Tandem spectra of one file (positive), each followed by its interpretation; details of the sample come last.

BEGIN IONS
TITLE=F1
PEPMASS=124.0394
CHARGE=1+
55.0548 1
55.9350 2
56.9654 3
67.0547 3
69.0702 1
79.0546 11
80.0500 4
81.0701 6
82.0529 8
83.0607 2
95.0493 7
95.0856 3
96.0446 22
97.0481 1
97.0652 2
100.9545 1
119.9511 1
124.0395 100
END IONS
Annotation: Ion C6H6NO2+, likely [M+H]+ of C6H5NO2; structure open. It comes off at 524 s.

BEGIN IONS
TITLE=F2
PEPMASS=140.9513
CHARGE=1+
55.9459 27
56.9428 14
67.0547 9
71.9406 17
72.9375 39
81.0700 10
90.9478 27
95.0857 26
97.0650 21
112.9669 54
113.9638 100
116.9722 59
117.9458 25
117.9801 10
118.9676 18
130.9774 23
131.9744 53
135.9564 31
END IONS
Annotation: Likely inorganic or metal-containing ion. Confidence 0.80. It comes off at 514 s.

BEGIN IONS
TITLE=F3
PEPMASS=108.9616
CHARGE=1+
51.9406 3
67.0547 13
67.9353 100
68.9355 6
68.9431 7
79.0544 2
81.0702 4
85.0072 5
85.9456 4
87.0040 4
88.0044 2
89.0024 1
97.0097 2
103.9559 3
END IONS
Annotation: Likely inorganic or metal-containing ion. Confidence 0.80. It comes off at 516 s.

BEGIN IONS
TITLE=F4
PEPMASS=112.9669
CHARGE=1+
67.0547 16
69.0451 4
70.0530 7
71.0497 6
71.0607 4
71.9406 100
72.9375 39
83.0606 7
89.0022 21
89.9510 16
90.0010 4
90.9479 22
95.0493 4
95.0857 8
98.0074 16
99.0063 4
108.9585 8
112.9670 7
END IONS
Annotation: Likely inorganic or metal-containing ion. Confidence 0.80. It comes off at 516 s.

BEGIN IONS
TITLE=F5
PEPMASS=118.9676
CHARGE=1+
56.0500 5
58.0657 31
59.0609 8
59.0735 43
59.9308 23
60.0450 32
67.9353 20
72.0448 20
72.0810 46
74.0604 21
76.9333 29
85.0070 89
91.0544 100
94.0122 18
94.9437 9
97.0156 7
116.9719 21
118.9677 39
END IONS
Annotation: Formula: undetermined. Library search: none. It comes off at 515 s.

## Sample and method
Organism or sample type: Homo sapiens
Acquired on: Q Exactive
Run type: standard
Method: C18 positive ESI, Q Exactive
Material: standard mix of compounds
Data set: Amerindians UrbanizationGradient
Repository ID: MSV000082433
